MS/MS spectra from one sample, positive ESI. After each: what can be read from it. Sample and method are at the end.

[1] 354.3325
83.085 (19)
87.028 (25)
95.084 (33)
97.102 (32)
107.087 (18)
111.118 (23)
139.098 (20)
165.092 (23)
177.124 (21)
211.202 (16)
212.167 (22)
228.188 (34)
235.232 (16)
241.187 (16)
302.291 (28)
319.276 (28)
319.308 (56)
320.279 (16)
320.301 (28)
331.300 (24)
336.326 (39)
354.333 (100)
Ion formula probably C22H44NO2+. This scan alone may not settle the call. Retention 7.4 min.

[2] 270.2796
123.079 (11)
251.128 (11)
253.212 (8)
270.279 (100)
Ion formula probably C17H36NO+. This scan alone may not settle the call. Retention 7.5 min.

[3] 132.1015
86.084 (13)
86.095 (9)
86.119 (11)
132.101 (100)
Likely formula C6H13NO2 ([M+H]+, ion C6H14NO2+). Retention 7.6 min.

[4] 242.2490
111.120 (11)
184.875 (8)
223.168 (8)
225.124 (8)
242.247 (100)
The ion is C15H32NO+. This scan alone may not settle the call. Retention 7.6 min.

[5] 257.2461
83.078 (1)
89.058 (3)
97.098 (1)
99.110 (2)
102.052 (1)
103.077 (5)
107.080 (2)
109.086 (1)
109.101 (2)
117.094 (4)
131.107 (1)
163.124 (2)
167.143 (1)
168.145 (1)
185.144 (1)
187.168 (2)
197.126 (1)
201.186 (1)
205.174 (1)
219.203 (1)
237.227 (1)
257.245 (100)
Ion formula probably C16H33O2+. Retention 7.6 min.

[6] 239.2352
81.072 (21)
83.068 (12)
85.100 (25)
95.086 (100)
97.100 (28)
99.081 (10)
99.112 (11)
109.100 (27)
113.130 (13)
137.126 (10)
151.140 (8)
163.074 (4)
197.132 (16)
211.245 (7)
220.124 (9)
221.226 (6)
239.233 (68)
Ranked ion formulas (unconfirmed): C16H31O+ (score 0.87, explains 47%). If C16H31O+: fragment formulas: 221.226 C16H29+, 109.100 C8H13+, 99.081 C6H11O+, 97.100 C7H13+, 95.086 C7H11+, 85.100 C6H13+. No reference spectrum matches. Retention 7.6 min.

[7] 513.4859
91.054 (7) "C7H7+"
95.085 (5) "C7H11+"
97.026 (9)
109.101 (8) "C8H13+"
111.117 (6) "C8H15+"
123.119 (5)
125.136 (5)
137.133 (13) "C10H17+"
151.153 (6)
219.098 (6)
239.191 (5)
239.238 (100) "C16H31O+"
240.225 (14)
257.210 (8) "C15H29O3+"
257.246 (41) "C16H33O2+"
265.093 (6)
276.257 (5)
301.213 (10)
305.113 (10)
317.154 (6)
338.170 (5)
479.365 (8)
Ion formula probably C32H65O4+. Retention 7.7 min.

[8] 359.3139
75.043 (7) "C3H7O2+"
85.103 (6)
95.086 (3)
97.102 (5) "C7H13+"
111.112 (3)
123.117 (9) "C9H15+"
249.265 (6)
267.266 (45) "C18H35O+ (loss of C3H8O3)"
268.276 (6)
285.247 (4)
285.282 (6)
341.305 (100) "C21H41O3+ (loss of H2O)"
342.304 (19)
343.319 (4)
Tentatively the lipid MG 18:0 (C21H42O4, [M+H]+). Retention 7.7 min.

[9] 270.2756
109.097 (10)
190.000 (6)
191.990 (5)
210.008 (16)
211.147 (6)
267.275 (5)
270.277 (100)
Ion formula probably C17H36NO+. This scan alone may not settle the call. Retention 7.8 min.

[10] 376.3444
84.090 (5)
95.064 (5)
95.087 (12) "C7H11+"
97.102 (6) "C7H13+"
109.067 (6)
109.109 (6)
123.118 (7) "C9H15+"
127.146 (7) "C9H19+"
181.161 (6)
191.180 (10) "C14H23+"
267.267 (41) "C18H35O+"
268.265 (5)
285.284 (5)
303.298 (6)
341.225 (5)
341.304 (100) "C21H41O3+ (loss of H2O + NH3)"
342.211 (5)
342.305 (27)
343.318 (14)
359.264 (5)
359.315 (43) "C21H43O4+ (loss of NH3)"
360.314 (7) "C20H42NO4+ (loss of CH4)"
Likely formula C21H42O4 ([M+NH4]+, ion C21H46NO4+). Class: Glycerolipids. Retention 7.8 min.

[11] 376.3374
95.057 (15)
99.058 (3)
109.103 (10)
111.111 (8)
123.117 (7) "C9H15+"
238.120 (6)
247.145 (7)
249.250 (7)
267.265 (43) "C18H35O+"
268.274 (21)
285.091 (9)
285.250 (9)
285.289 (7)
341.304 (100) "C21H41O3+ (loss of H2O + NH3)"
342.316 (36)
343.314 (7)
354.395 (6)
359.229 (9)
359.320 (54)
360.312 (4)
Tentatively the lipid MG 18:0 (C21H42O4, [M+NH4]+). This scan alone may not settle the call. Retention 7.9 min.

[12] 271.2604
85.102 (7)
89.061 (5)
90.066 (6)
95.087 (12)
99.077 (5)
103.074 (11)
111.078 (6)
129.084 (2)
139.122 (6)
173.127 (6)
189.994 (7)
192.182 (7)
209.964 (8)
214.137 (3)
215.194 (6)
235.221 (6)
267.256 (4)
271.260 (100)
Ion formula probably C17H35O2+. This scan alone may not settle the call. Retention 7.9 min.

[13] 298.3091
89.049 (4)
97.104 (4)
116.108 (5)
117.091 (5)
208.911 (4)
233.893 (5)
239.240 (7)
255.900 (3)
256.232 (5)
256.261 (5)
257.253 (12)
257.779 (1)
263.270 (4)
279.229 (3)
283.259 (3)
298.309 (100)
Ion formula probably C19H40NO+. Retention 8.0 min.

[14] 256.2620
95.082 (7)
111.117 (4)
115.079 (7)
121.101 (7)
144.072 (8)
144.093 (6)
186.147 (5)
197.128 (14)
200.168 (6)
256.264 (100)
The ion is C16H34NO+. This scan alone may not settle the call. Retention 8.0 min.

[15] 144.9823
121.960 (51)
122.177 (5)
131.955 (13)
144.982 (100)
The ion is C5H2N2NaS+. This scan alone may not settle the call. Retention 8.1 min.

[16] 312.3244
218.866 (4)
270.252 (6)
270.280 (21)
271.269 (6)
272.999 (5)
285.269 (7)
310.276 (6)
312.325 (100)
Ion formula probably C20H42NO+. Retention 8.1 min.

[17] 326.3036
81.074 (5)
90.066 (3)
95.080 (5)
97.077 (5)
97.104 (7)
103.077 (3)
109.098 (3)
115.116 (3)
121.103 (4)
137.125 (3)
153.106 (4)
185.168 (3)
191.169 (3)
219.211 (4)
249.251 (5)
267.263 (48)
268.267 (9)
285.225 (8)
285.276 (100) "C18H37O2+ (loss of C2H3N)"
286.282 (29)
303.276 (10)
The ion is C20H40NO2+. This scan alone may not settle the call. Retention 8.2 min.

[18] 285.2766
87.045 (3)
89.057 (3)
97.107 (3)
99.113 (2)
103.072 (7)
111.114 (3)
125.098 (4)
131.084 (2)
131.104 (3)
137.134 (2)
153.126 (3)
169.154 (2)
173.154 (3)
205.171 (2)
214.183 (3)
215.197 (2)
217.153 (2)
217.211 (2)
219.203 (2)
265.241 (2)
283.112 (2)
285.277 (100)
The ion is C18H37O2+. This scan alone may not settle the call. Retention 8.2 min.

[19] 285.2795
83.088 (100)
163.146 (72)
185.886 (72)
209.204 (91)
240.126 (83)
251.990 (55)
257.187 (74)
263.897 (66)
Ion formula probably C18H37O2+. This scan alone may not settle the call. Retention 8.3 min.

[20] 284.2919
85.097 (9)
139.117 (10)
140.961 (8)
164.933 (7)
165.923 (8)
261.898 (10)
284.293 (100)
Ion formula probably C18H38NO+. This scan alone may not settle the call. Retention 8.4 min.

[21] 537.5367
107.962 (8)
158.122 (8)
223.048 (6)
253.266 (7) "C16H33N2+"
259.186 (7)
280.921 (4)
281.294 (25) "C18H37N2+"
282.230 (4)
282.278 (100) "C18H36NO+"
283.229 (4)
283.277 (30)
284.286 (4)
286.006 (6)
299.205 (6)
299.296 (17) "C19H39O2+"
300.311 (7)
340.072 (7)
368.806 (6)
409.340 (6)
531.612 (5)
535.877 (4)
537.532 (63) "precursor"
[M+H]+ of C34H68N2O2; a weak lead is N-[2-(hexadecanoylamino)ethyl]hexadecanamide, CCCCCCCCCCCCCCCC(=O)NCCNC(=O)CCCCCCCCCCCCCCC or something close to it. This scan alone may not settle the call. Retention 8.4 min.
Chance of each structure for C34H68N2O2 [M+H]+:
- N-[2-(hexadecanoylamino)ethyl]hexadecanamide, CCCCCCCCCCCCCCCC(=O)NCCNC(=O)CCCCCCCCCCCCCCC, p=0.70
- other, p=0.30

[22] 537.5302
112.058 (4)
178.956 (4)
203.119 (4)
239.208 (6)
254.252 (5)
281.064 (4)
281.289 (14)
282.185 (4)
282.217 (4)
282.281 (100) "C18H36NO+"
283.294 (16)
284.289 (4)
299.304 (37) "C18H39N2O+"
300.288 (5) "C18H38NO2+"
300.310 (5)
301.302 (4)
309.322 (4)
371.113 (5)
492.292 (4)
501.448 (4)
503.025 (5)
535.427 (6)
[M+H]+ of C34H68N2O2; a weak lead is N-[2-(hexadecanoylamino)ethyl]hexadecanamide, CCCCCCCCCCCCCCCC(=O)NCCNC(=O)CCCCCCCCCCCCCCC or something close to it. This scan alone may not settle the call. Retention 8.4 min.
Chance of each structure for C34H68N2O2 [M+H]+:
- N-[2-(hexadecanoylamino)ethyl]hexadecanamide, CCCCCCCCCCCCCCCC(=O)NCCNC(=O)CCCCCCCCCCCCCCC, p=0.63
- other, p=0.37

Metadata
Source: Staphylococcus pasteuri
Acquired on: maXis
Material: bacterial culture supernatant extract
Setting: healthy human skin isolate
Extract: methanol
Medium: Tryptic Soy Broth
Title: Staphylococcus healthy skin isolates
